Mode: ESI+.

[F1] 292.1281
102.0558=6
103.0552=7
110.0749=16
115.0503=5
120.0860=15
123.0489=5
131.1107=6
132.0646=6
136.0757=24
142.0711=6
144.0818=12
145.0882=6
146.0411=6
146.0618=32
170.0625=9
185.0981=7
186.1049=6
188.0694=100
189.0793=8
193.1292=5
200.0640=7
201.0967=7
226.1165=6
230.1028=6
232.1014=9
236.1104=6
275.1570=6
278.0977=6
Ion C14H18N3O4+, likely [M+H]+ of C14H17N3O4; structure open. Retention 86 s.
Peak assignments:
- 188.0694 = C11H10NO2+ (loss of C3H8N2O2)
- 185.0981 = C13H13O+ (loss of CH5N3O3)
- 146.0618 = C9H8NO+ (loss of C5H10N2O3)
- 144.0818 = C10H10N+ (loss of C4H8N2O4)
- 136.0757 = C8H10NO+ (loss of C6H8N2O3)
- 132.0646 = C5H10NO3+ (loss of C9H8N2O)
- 115.0503 = C4H7N2O2+ (loss of C10H11NO2)
- 103.0552 = C8H7+ (loss of C6H11N3O4)
- 102.0558 = C4H8NO2+ (loss of C10H10N2O2)
Candidates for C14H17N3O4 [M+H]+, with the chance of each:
- NC(CO)C(=O)NC(Cc1c[nH]c2ccccc12)C(=O)O 10%
- not listed 90%

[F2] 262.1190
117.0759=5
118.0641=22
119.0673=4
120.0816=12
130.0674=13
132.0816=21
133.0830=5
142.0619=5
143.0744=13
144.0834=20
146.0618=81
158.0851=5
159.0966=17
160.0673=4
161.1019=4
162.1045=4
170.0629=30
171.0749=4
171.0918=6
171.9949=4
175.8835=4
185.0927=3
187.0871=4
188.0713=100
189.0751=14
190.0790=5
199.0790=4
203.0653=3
Tentatively Glycyl-tryptophan, NCC(=O)NC(Cc1c[nH]c2ccccc12)C(=O)O or a related isomer (C13H15N3O3, [M+H]+). Class: Carboxylic acids and derivatives. Retention 97 s.
Peak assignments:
- 188.0713 = C11H10NO2+ (loss of C2H6N2O)
- 187.0871 = C11H11N2O+ (loss of C2H5NO2)
- 171.0918 = C11H11N2+ (loss of C2H5NO3)
- 146.0618 = C9H8NO+ (loss of C4H8N2O2)
- 142.0619 = C5H8N3O2+ (loss of C8H8O)
- 132.0816 = C9H10N+ (loss of C4H6N2O3)
- 120.0816 = C8H10N+ (loss of C5H6N2O3)
- 118.0641 = C8H8N+ (loss of C5H8N2O3)
Candidates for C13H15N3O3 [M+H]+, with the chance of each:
- Glycyl-tryptophan, NCC(=O)NC(Cc1c[nH]c2ccccc12)C(=O)O 69%
- not listed 31%

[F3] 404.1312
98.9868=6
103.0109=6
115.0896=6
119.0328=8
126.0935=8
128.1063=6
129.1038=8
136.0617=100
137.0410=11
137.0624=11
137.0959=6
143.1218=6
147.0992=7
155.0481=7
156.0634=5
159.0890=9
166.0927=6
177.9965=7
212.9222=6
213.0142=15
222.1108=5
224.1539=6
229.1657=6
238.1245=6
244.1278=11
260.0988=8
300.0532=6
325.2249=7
Ion C14H23N5O7P+, likely [M+H]+ of C14H22N5O7P; structure open. This scan alone may not settle the call. Retention 113 s.
Peak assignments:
- 229.1657 = C10H21N4O2+ (loss of C4H2NO5P)
- 159.0890 = C5H11N4O2+
- 129.1038 = C6H13N2O+
Candidates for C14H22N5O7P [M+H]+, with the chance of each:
- B-Factor, CCCCOP(=O)(O)OC1C(CO)OC(n2cnc3c(N)ncnc32)C1O 25%
- CCOP(=O)(OCC)OCC1OC(n2cnc3c(N)ncnc32)C(O)C1O 7%
- CCCCOP(=O)(O)OCC1OC(n2cnc3c(N)ncnc32)C(O)C1O 3%
- not listed 65%

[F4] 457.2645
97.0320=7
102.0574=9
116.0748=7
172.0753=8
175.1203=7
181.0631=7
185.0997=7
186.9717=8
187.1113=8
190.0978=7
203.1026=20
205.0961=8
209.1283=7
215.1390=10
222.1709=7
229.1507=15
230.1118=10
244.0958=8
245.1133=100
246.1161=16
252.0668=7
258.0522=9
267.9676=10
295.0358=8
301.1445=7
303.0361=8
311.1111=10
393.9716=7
Ion C21H37N4O7+, likely [M+H]+ of C21H36N4O7; structure open. This scan alone may not settle the call. Retention 127 s.
Peak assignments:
- 311.1111 = C15H19O7+ (loss of C6H18N4)
- 301.1445 = C18H21O4+ (loss of C3H16N4O3)
- 245.1133 = C10H17N2O5+
- 222.1709 = C10H24NO4+
- 215.1390 = C10H19N2O3+
- 209.1283 = C11H17N2O2+
- 205.0961 = C11H13N2O2+
- 203.1026 = C8H15N2O4+
- 190.0978 = C10H12N3O+
- 187.1113 = C13H15O+
- 175.1203 = C6H15N4O2+
- 172.0753 = C11H10NO+

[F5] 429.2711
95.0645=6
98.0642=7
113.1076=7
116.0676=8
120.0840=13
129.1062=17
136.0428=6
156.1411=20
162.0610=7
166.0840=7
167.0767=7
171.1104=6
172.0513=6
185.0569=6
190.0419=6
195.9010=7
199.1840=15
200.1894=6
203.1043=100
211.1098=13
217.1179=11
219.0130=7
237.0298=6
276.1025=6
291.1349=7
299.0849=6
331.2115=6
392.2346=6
Ion C20H37N4O6+, likely [M+H]+ of C20H36N4O6; structure open. Class: Polypeptides. This scan alone may not settle the call. Retention 135 s.
Peak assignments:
- 217.1179 = C9H17N2O4+
- 211.1098 = C10H15N2O3+
- 203.1043 = C8H15N2O4+
- 185.0569 = C7H9N2O4+
- 172.0513 = C9H6N3O+
- 113.1076 = C6H13N2+

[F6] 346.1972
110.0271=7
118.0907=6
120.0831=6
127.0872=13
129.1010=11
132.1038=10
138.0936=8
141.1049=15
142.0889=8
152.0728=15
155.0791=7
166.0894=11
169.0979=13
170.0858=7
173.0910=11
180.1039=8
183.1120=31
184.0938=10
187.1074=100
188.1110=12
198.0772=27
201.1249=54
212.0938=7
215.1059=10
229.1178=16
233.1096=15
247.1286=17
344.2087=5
Best ion formula, uncertain: C15H28N3O6+. Retention 147 s.
Peak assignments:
- 247.1286 = C10H19N2O5+ (loss of C5H9NO)
- 229.1178 = C10H17N2O4+ (loss of C5H11NO2)
- 212.0938 = C10H14NO4+ (loss of C5H14N2O2)
- 201.1249 = C9H17N2O3+ (loss of C6H11NO3)
- 198.0772 = C9H12NO4+ (loss of C6H16N2O2)
- 187.1074 = C8H15N2O3+ (loss of C7H13NO3)
- 184.0938 = C4H14N3O5+ (loss of C11H14O)
- 183.1120 = C9H15N2O2+ (loss of C6H13NO4)
- 180.1039 = C10H14NO2+ (loss of C5H14N2O4)
- 173.0910 = C7H13N2O3+ (loss of C8H15NO3)
- 169.0979 = C8H13N2O2+ (loss of C7H15NO4)
- 127.0872 = C6H11N2O+
Candidates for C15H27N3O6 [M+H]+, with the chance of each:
- Leu-Asp-Val, CC(C)CC(N)C(=O)NC(CC(=O)O)C(=O)NC(C(=O)O)C(C)C 19%
- Val-Asp-Ile, CCC(C)C(NC(=O)C(CC(=O)O)NC(=O)C(N)C(C)C)C(=O)O 12%
- Ile-Asp-Val, CCC(C)C(N)C(=O)NC(CC(=O)O)C(=O)NC(C(=O)O)C(C)C 5%
- Val-Asp-Leu, CC(C)CC(NC(=O)C(CC(=O)O)NC(=O)C(N)C(C)C)C(=O)O 3%
- not listed 61%

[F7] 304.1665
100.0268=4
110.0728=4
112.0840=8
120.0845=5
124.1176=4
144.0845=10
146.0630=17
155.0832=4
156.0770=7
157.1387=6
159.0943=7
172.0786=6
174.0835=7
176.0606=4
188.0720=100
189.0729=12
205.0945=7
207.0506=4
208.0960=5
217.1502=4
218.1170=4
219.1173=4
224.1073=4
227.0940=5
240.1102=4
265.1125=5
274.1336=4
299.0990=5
Tentatively Val-trp, CC(C)C(N)C(=O)NC(Cc1c[nH]c2ccccc12)C(=O)O or a related isomer (C16H21N3O3, [M+H]+). Class: Carboxylic acids and derivatives. This scan alone may not settle the call. Retention 147 s.
Peak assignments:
- 218.1170 = C13H16NO2+ (loss of C3H6N2O)
- 208.0960 = C11H14NO3+ (loss of C5H8N2)
- 188.0720 = C11H10NO2+ (loss of C5H12N2O)
- 156.0770 = C6H10N3O2+ (loss of C10H12O)
Candidates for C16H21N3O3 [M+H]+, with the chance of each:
- Val-trp, CC(C)C(N)C(=O)NC(Cc1c[nH]c2ccccc12)C(=O)O 58%
- 2-(2-aminopentanoylamino)-3-(1H-indol-3-yl)propanoic acid, CCCC(N)C(=O)NC(Cc1c[nH]c2ccccc12)C(=O)O 6%
- tryptophylvaline, CC(C)C(NC(=O)C(N)Cc1c[nH]c2ccccc12)C(=O)O 3%
- not listed 33%

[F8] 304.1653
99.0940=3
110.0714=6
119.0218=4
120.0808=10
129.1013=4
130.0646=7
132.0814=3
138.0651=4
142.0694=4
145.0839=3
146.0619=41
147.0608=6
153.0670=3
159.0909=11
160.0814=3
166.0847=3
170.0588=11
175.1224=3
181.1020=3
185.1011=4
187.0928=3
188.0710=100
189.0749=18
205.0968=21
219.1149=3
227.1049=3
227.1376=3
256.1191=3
Tentatively Val-trp, CC(C)C(N)C(=O)NC(Cc1c[nH]c2ccccc12)C(=O)O or a related isomer (C16H21N3O3, [M+H]+). Class: Carboxylic acids and derivatives. Retention 149 s.
Peak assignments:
- 205.0968 = C11H13N2O2+ (loss of C5H9NO)
- 188.0710 = C11H10NO2+ (loss of C5H12N2O)
- 159.0909 = C10H11N2+ (loss of C6H11NO3)
- 146.0619 = C9H8NO+ (loss of C7H14N2O2)
- 138.0651 = C6H8N3O+ (loss of C10H14O2)
- 130.0646 = C9H8N+ (loss of C7H14N2O3)
- 129.1013 = C6H13N2O+ (loss of C10H9NO2)
- 120.0808 = C8H10N+ (loss of C8H12N2O3)
- 110.0714 = C5H8N3+ (loss of C11H14O3)
Candidates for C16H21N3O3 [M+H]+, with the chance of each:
- Val-trp, CC(C)C(N)C(=O)NC(Cc1c[nH]c2ccccc12)C(=O)O 59%
- 2-(2-aminopentanoylamino)-3-(1H-indol-3-yl)propanoic acid, CCCC(N)C(=O)NC(Cc1c[nH]c2ccccc12)C(=O)O 7%
- tryptophylvaline, CC(C)C(NC(=O)C(N)Cc1c[nH]c2ccccc12)C(=O)O 4%
- not listed 30%

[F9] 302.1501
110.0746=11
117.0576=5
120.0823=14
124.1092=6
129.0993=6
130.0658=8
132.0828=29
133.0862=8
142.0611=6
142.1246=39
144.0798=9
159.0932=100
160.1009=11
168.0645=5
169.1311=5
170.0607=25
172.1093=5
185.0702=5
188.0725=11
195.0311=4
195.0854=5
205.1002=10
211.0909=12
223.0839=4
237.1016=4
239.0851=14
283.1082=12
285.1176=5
Ion C16H20N3O3+, likely [M+H]+ of C16H19N3O3; structure open. Class: Carboxylic acids and derivatives. Retention 158 s.
Peak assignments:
- 237.1016 = C15H13N2O+ (loss of CH7NO2)
- 188.0725 = C11H10NO2+ (loss of C5H10N2O)
- 185.0702 = C11H9N2O+ (loss of C5H11NO2)
- 172.1093 = C7H14N3O2+ (loss of C9H6O)
- 170.0607 = C11H8NO+ (loss of C5H12N2O2)
- 168.0645 = C8H10NO3+ (loss of C8H10N2)
- 159.0932 = C10H11N2+ (loss of C6H9NO3)
- 144.0798 = C10H10N+ (loss of C6H10N2O3)
- 142.0611 = C5H8N3O2+ (loss of C11H12O)
- 130.0658 = C9H8N+ (loss of C7H12N2O3)
- 120.0823 = C8H10N+ (loss of C8H10N2O3)
Candidates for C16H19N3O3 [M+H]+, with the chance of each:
- trp-pro, NC(Cc1c[nH]c2ccccc12)C(=O)N1CCCC1C(=O)O 22%
- prolyltryptophan, O=C(O)C(Cc1c[nH]c2ccccc12)NC(=O)C1CCCN1 6%
- not listed 72%

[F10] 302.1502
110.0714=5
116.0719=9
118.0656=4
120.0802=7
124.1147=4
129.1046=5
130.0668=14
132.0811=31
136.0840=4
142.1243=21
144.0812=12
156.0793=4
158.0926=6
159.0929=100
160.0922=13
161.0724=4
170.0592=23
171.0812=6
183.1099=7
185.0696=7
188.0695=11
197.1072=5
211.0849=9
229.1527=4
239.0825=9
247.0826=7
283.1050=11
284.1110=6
Tentatively trp-pro, NC(Cc1c[nH]c2ccccc12)C(=O)N1CCCC1C(=O)O or a related isomer (C16H19N3O3, [M+H]+). Retention 160 s.
Peak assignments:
- 239.0825 = C14H11N2O2+ (loss of C2H9NO)
- 197.1072 = C13H13N2+ (loss of C3H7NO3)
- 188.0695 = C11H10NO2+ (loss of C5H10N2O)
- 171.0812 = C12H11O+ (loss of C4H9N3O2)
- 170.0592 = C11H8NO+ (loss of C5H12N2O2)
- 159.0929 = C10H11N2+ (loss of C6H9NO3)
- 158.0926 = C6H12N3O2+ (loss of C10H8O)
- 144.0812 = C10H10N+ (loss of C6H10N2O3)
- 142.1243 = C8H16NO+ (loss of C8H4N2O2)
- 132.0811 = C9H10N+ (loss of C7H10N2O3)
- 130.0668 = C9H8N+ (loss of C7H12N2O3)
- 120.0802 = C8H10N+ (loss of C8H10N2O3)
- 118.0656 = C8H8N+ (loss of C8H12N2O3)
- 116.0719 = C5H10NO2+ (loss of C11H10N2O)
- 110.0714 = C5H8N3+ (loss of C11H12O3)
Candidates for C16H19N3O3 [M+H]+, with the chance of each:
- trp-pro, NC(Cc1c[nH]c2ccccc12)C(=O)N1CCCC1C(=O)O 65%
- not listed 35%

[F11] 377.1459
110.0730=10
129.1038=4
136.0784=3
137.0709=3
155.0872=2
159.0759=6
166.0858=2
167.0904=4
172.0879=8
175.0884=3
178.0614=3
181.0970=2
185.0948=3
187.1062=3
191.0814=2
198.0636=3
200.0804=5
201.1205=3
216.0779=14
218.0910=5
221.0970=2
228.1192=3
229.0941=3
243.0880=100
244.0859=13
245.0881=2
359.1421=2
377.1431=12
[M+H]+ of C17H20N4O6, probably Riboflavin, Cc1cc2nc3c(=O)[nH]c(=O)nc-3n(CC(O)C(O)C(O)CO)c2cc1C. Class: Pteridines and derivatives. Retention 160 s.
Peak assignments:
- 377.1431 = precursor
- 244.0859 = C16H10N3+ (loss of CH11NO6)
- 216.0779 = C11H10N3O2+ (loss of C6H11NO4)
- 172.0879 = C10H10N3+
- 159.0759 = C6H11N2O3+
Candidates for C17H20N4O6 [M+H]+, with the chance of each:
- Riboflavin, Cc1cc2nc3c(=O)[nH]c(=O)nc-3n(CC(O)C(O)C(O)CO)c2cc1C 89%
- not listed 11%

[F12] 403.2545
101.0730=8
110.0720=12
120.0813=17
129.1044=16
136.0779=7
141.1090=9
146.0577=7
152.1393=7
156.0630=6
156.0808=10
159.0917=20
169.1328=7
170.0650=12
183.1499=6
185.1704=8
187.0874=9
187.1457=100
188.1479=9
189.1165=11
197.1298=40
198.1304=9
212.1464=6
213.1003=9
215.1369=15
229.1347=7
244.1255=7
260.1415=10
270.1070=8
Ion C18H35N4O6+, likely [M+H]+ of C18H34N4O6; structure open. This scan alone may not settle the call. Retention 165 s.
Peak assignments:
- 197.1298 = C10H17N2O2+
- 187.1457 = C9H19N2O2+
- 187.0874 = C11H11N2O+
- 183.1499 = C10H19N2O+
- 169.1328 = C9H17N2O+
- 159.0917 = C10H11N2+
- 156.0808 = C11H10N+
- 120.0813 = C8H10N+
- 110.0720 = C5H8N3+

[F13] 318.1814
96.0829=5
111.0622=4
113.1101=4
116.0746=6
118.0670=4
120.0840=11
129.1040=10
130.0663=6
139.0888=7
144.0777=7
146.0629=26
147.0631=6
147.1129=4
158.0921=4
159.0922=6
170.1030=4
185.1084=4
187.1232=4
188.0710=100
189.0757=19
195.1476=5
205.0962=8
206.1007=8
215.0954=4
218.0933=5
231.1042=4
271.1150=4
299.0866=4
Best ion formula, uncertain: C17H24N3O3+. Class: Carboxylic acids and derivatives. Retention 169 s.
Peak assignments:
- 218.0933 = C11H12N3O2+ (loss of C6H12O)
- 205.0962 = C11H13N2O2+ (loss of C6H11NO)
- 188.0710 = C11H10NO2+ (loss of C6H14N2O)
- 159.0922 = C10H11N2+ (loss of C7H13NO3)
- 158.0921 = C6H12N3O2+ (loss of C11H12O)
- 147.1129 = C6H15N2O2+ (loss of C11H9NO)
- 144.0777 = C5H10N3O2+ (loss of C12H14O)
- 130.0663 = C9H8N+ (loss of C8H16N2O3)
- 129.1040 = C6H13N2O+ (loss of C11H11NO2)

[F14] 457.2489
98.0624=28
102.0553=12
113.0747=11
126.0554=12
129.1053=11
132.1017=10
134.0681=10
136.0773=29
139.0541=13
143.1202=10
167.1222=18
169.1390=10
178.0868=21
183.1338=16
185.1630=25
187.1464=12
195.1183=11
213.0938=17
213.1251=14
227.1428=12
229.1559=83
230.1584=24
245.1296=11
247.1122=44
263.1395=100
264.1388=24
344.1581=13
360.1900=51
Fragments with one fitting formula: 102.0553 C4H8NO2+. Retention 175 s.

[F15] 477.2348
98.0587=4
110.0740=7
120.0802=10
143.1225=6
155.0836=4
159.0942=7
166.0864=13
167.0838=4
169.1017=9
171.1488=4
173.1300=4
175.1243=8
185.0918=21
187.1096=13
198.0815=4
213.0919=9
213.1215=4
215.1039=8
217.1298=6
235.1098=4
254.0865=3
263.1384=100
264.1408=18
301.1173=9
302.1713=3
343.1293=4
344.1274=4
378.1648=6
Best ion formula, uncertain: C23H33N4O7+. This scan alone may not settle the call. Retention 179 s.
Peak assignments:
- 378.1648 = C18H24N3O6+ (loss of C5H9NO)
- 343.1293 = C18H19N2O5+ (loss of C5H14N2O2)
- 263.1384 = C14H19N2O3+
- 235.1098 = C12H15N2O3+
- 217.1298 = C8H17N4O3+
- 215.1039 = C9H15N2O4+
- 213.0919 = C14H13O2+
- 187.1096 = C8H15N2O3+
- 185.0918 = C8H13N2O3+
- 175.1243 = C11H15N2+
- 173.1300 = C8H17N2O2+
- 169.1017 = C13H13+
- 166.0864 = C9H12NO2+
- 120.0802 = C8H10N+

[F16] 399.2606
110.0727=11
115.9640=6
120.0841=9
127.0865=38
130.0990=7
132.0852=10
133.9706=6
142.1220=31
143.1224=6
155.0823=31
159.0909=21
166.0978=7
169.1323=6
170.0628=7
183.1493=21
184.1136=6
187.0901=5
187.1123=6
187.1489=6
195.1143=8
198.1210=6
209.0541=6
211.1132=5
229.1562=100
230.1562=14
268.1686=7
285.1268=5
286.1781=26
Ion C19H35N4O5+, likely [M+H]+ of C19H34N4O5; structure open. Retention 181 s.
Peak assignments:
- 286.1781 = C13H24N3O4+ (loss of C6H11NO)
- 229.1562 = C11H21N2O3+ (loss of C8H14N2O2)
- 211.1132 = C15H15O+ (loss of C4H20N4O4)
- 195.1143 = C10H15N2O2+
- 187.1489 = C14H19+
- 187.1123 = C13H15O+
- 184.1136 = C13H14N+
- 183.1493 = C10H19N2O+
- 166.0978 = C8H12N3O+
- 159.0909 = C10H11N2+
- 155.0823 = C7H11N2O2+
- 142.1220 = C8H16NO+
- 127.0865 = C6H11N2O+
Candidates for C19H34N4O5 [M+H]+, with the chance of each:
- CCC(C)C(NC(=O)C1CCCN1C(=O)C(NC(=O)C(C)N)C(C)C)C(=O)O 15%
- CCC(C)C(N)C(=O)N1CCCC1C(=O)NCC(=O)NC(C(=O)O)C(C)CC 7%
- CCC(C)C(N)C(=O)NCC(=O)N1CCCC1C(=O)NC(C(=O)O)C(C)CC (in silico) 5%
- not listed 73%

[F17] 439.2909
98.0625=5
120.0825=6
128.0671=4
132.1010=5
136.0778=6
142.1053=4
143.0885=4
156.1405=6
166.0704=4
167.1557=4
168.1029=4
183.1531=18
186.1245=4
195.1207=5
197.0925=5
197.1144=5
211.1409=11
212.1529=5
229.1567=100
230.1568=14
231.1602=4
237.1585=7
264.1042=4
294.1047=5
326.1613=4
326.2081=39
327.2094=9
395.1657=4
Best ion formula, uncertain: C22H39N4O5+. Retention 187 s.
Peak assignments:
- 326.2081 = C16H28N3O4+ (loss of C6H11NO)
- 229.1567 = C11H21N2O3+
- 211.1409 = C6H19N4O4+
- 197.1144 = C6H17N2O5+
- 197.0925 = C9H13N2O3+
- 168.1029 = C9H14NO2+
- 167.1557 = C10H19N2+
- 120.0825 = C8H10N+
Candidates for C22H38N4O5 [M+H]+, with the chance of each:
- CC(C)CC(N)C(=O)N1CCCC1C(=O)N1CCCC1C(=O)NC(CC(C)C)C(=O)O 5%
- CCC(C)C(N)C(=O)N1CCCC1C(=O)N1CCCC1C(=O)NC(C(=O)O)C(C)CC (in silico) 5%
- CCC(C)C(NC(=O)C1CCCN1C(=O)C(NC(=O)C1CCCN1)C(C)CC)C(=O)O (in silico) 3%
- not listed 87%

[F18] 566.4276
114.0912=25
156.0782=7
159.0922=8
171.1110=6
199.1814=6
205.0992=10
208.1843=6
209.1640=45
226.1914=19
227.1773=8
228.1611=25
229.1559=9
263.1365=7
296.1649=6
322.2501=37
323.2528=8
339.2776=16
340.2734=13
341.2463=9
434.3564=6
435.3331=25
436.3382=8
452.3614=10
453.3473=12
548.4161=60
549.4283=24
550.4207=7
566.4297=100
Ion C30H56N5O5+, likely [M+H]+ of C30H55N5O5; structure open. Retention 198 s.
Peak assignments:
- 566.4297 = precursor
- 548.4161 = C30H54N5O4+ (loss of H2O)
- 435.3331 = C24H43N4O3+ (loss of C6H13NO2)
- 341.2463 = C18H33N2O4+
- 340.2734 = C17H34N5O2+
- 339.2776 = C18H35N4O2+
- 322.2501 = C18H32N3O2+
- 296.1649 = C19H22NO2+
- 263.1365 = C9H19N4O5+
- 229.1559 = C11H21N2O3+
- 228.1611 = C12H22NO3+
- 227.1773 = C12H23N2O2+
- 226.1914 = C12H24N3O+
- 205.0992 = C11H13N2O2+
- 199.1814 = C11H23N2O+
- 159.0922 = C10H11N2+
- 114.0912 = C6H12NO+
Candidates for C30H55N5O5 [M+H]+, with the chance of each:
- O=C1CCCCCNC(=O)CCCCCNC(=O)CCCCCNC(=O)CCCCCNC(=O)CCCCCN1 45%
- not listed 55%

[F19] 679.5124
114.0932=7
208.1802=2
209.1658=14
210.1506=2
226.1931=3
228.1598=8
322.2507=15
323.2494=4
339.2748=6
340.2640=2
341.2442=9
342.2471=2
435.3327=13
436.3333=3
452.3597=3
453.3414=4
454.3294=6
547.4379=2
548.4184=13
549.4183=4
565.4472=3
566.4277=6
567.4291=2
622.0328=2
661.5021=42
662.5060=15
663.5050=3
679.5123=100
Best ion formula, uncertain: C36H67N6O6+. Retention 206 s.
Peak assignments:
- 679.5123 = precursor
- 661.5021 = C36H65N6O5+ (loss of H2O)
- 566.4277 = C30H56N5O5+ (loss of C6H11NO)
- 454.3294 = C24H44N3O5+
- 452.3597 = C24H46N5O3+
- 340.2640 = C23H34NO+
- 323.2494 = C22H31N2+
- 322.2507 = C18H32N3O2+
- 228.1598 = C12H22NO3+
- 226.1931 = C12H24N3O+
- 210.1506 = C12H20NO2+
- 209.1658 = C12H21N2O+
- 208.1802 = C12H22N3+

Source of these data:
Source: Bacillus subtilis
Mass spectrometer: maXis
This injection: strain: EA-CB0015; genotype: morphotype ML
Study: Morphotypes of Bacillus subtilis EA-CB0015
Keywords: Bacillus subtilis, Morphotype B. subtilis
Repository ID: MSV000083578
